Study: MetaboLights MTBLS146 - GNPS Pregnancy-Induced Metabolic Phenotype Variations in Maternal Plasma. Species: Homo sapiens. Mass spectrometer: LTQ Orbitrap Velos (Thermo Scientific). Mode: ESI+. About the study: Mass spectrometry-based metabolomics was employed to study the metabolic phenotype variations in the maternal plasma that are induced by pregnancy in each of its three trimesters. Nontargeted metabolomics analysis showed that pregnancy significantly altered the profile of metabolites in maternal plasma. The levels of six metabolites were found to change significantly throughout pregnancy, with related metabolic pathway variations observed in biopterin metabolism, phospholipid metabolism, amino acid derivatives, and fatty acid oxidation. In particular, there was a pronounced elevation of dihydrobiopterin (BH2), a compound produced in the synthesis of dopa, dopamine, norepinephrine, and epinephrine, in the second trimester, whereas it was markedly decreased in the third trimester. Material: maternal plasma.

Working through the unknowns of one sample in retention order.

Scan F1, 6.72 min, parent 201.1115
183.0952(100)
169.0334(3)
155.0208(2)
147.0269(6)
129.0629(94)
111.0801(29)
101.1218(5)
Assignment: Best ion formula, uncertain: C10H17O4+. A better scan would help confirm this. Some main peaks are unassigned, so the spectrum may be mixed.

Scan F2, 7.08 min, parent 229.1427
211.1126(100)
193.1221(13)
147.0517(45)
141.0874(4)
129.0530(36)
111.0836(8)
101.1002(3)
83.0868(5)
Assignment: Best ion formula, uncertain: C12H21O4+. A better scan would help confirm this. Some main peaks are unassigned, so the spectrum may be mixed.

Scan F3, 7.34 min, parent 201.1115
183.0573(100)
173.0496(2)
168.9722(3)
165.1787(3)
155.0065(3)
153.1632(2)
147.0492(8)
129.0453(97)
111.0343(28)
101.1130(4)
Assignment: Best ion formula, uncertain: C10H17O4+. A better scan would help confirm this. Some main peaks are unassigned, so the spectrum may be mixed.

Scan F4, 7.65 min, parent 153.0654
136.0383(100) = C7H6NO2+ (NH3 lost)
135.0912(40)
125.1109(28)
120.9793(4)
110.1155(2)
109.1048(4)
107.0746(6)
97.0738(4)
83.0666(4)
81.0534(3)
Assignment: Best ion formula, uncertain: C7H9N2O2+.
Chance of each structure for C7H8N2O2 [M+H]+: N1-Methyl-4-pyridone-3-carboxamide, Cn1ccc(=O)c(C(N)=O)c1, p=0.19; none of these, p=0.81

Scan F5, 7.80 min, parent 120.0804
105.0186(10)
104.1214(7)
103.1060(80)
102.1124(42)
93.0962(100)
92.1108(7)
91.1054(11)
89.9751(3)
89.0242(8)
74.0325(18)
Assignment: Best ion formula, uncertain: C8H10N+. A better scan would help confirm this. Some main peaks are unassigned, so the spectrum may be mixed.

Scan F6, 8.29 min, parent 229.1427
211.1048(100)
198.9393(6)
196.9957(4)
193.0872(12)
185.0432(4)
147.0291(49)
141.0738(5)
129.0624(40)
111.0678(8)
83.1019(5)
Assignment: Best ion formula, uncertain: C12H21O4+. A better scan would help confirm this. Some main peaks are unassigned, so the spectrum may be mixed.

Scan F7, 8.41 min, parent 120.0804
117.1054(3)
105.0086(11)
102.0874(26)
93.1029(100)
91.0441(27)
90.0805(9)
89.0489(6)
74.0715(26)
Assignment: Best ion formula, uncertain: C8H10N+. A better scan would help confirm this. Some main peaks are unassigned, so the spectrum may be mixed.

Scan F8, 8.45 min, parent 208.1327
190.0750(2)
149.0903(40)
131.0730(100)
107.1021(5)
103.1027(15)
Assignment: Best ion formula, uncertain: C12H18NO2+. A better scan would help confirm this.

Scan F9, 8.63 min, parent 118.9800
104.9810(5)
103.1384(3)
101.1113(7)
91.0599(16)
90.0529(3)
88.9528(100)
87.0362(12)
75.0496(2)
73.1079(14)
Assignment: Likely inorganic or metal-containing ion. A better scan would help confirm this.

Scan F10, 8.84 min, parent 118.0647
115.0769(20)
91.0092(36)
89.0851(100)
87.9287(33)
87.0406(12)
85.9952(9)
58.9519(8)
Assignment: Best ion formula, uncertain: C8H8N+. A better scan would help confirm this. Some main peaks are unassigned, so the spectrum may be mixed.

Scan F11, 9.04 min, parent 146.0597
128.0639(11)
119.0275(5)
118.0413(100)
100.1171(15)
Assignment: Best ion formula, uncertain: C9H8NO+. A better scan would help confirm this.

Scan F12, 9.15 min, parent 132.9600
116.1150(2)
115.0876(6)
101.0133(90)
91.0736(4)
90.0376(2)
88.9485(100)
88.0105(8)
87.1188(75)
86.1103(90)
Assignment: Likely inorganic or metal-containing ion. A better scan would help confirm this.

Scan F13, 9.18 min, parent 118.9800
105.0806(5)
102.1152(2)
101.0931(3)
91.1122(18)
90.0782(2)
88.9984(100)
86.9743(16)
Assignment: Likely inorganic or metal-containing ion. A better scan would help confirm this.

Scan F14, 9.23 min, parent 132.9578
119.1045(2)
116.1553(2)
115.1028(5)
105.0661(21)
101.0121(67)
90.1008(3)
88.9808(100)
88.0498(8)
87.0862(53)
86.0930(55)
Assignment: Likely inorganic or metal-containing ion. A better scan would help confirm this.

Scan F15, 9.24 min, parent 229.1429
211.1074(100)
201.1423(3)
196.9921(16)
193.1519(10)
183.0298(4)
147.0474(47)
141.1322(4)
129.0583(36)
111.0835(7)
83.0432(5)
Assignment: Best ion formula, uncertain: C12H21O4+. A better scan would help confirm this. Some main peaks are unassigned, so the spectrum may be mixed.

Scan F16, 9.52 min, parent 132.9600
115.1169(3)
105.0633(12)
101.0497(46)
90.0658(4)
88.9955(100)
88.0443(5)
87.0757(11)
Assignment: Likely inorganic or metal-containing ion. A better scan would help confirm this.

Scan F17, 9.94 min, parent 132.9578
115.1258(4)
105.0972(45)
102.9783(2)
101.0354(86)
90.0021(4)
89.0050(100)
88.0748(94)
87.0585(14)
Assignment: Likely inorganic or metal-containing ion. A better scan would help confirm this.

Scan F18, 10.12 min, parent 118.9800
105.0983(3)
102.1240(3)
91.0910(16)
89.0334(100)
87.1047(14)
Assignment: Likely inorganic or metal-containing ion. A better scan would help confirm this.

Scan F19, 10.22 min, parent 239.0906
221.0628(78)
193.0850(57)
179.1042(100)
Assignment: Best ion formula, uncertain: C12H15O5+. A better scan would help confirm this. Some main peaks are unassigned, so the spectrum may be mixed.

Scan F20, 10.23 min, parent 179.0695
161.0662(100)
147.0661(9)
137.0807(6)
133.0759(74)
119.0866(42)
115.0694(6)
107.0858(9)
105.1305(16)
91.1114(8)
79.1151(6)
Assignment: Best ion formula, uncertain: C10H11O3+. A better scan would help confirm this. Some main peaks are unassigned, so the spectrum may be mixed.

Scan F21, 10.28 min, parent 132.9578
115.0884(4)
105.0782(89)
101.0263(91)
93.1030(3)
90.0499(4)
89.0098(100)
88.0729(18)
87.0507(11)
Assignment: Likely inorganic or metal-containing ion. A better scan would help confirm this.

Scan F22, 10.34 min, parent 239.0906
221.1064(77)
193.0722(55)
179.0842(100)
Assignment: Best ion formula, uncertain: C12H15O5+. A better scan would help confirm this. Some main peaks are unassigned, so the spectrum may be mixed.

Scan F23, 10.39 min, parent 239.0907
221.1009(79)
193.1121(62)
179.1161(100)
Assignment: Best ion formula, uncertain: C12H15O5+. A better scan would help confirm this. Some main peaks are unassigned, so the spectrum may be mixed.

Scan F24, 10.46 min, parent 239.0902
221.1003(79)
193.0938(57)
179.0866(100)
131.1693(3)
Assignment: Best ion formula, uncertain: C12H15O5+. A better scan would help confirm this. Some main peaks are unassigned, so the spectrum may be mixed.

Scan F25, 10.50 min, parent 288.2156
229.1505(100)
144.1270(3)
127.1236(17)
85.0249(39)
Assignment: Best ion formula, uncertain: C15H30NO4+. A better scan would help confirm this. Some main peaks are unassigned, so the spectrum may be mixed.

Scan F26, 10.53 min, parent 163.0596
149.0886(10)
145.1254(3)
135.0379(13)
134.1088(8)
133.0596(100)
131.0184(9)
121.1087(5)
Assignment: Best ion formula, uncertain: C6H11O5+. A better scan would help confirm this. Some main peaks are unassigned, so the spectrum may be mixed.

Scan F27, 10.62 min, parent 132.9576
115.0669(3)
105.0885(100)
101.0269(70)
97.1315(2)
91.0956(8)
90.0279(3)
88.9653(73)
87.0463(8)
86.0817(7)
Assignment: Likely inorganic or metal-containing ion. A better scan would help confirm this.

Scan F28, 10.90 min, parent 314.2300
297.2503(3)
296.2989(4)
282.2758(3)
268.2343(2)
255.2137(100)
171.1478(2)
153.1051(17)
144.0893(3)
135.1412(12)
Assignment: Best ion formula, uncertain: C17H32NO4+. A better scan would help confirm this. Some main peaks are unassigned, so the spectrum may be mixed.

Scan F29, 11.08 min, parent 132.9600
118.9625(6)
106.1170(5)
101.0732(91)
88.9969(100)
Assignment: Likely inorganic or metal-containing ion. A better scan would help confirm this.

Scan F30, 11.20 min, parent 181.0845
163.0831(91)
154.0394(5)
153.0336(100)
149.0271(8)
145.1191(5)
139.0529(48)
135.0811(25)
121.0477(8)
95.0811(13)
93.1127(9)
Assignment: Best ion formula, uncertain: C10H13O3+. A better scan would help confirm this. Some main peaks are unassigned, so the spectrum may be mixed.

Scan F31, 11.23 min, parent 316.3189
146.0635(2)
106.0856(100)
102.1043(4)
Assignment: Best ion formula, uncertain: C19H42NO2+.

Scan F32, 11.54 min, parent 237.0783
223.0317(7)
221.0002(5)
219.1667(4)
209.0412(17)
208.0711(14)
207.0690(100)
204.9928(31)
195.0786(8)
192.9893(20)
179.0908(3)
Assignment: Likely siloxane background ion. A better scan would help confirm this.

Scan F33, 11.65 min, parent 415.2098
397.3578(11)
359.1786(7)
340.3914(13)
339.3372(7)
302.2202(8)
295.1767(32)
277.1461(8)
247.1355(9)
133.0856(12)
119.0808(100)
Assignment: Best ion formula, uncertain: C24H31O6+. A better scan would help confirm this. Some main peaks are unassigned, so the spectrum may be mixed.

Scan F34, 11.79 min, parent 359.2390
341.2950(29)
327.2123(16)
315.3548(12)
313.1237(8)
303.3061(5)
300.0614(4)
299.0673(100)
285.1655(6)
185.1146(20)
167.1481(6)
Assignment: Likely siloxane background ion. A better scan would help confirm this.
